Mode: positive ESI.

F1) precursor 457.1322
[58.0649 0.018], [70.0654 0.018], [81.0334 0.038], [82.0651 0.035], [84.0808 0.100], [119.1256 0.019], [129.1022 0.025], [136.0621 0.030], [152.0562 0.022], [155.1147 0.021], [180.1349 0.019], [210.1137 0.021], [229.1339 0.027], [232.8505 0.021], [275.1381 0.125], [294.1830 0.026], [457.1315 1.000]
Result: Small ions: 84.0808 C5H10N+, 82.0651 C5H8N+, 70.0654 C4H8N+, 58.0649 C3H8N+. Retention time: 39 s.

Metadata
Source: Rattus norvegicus
Mass spectrometer: maXis
Material: feces
Method: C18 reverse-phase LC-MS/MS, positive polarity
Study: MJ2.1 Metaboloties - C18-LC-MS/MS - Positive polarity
Keywords: MJ2.1 metabolites
MassIVE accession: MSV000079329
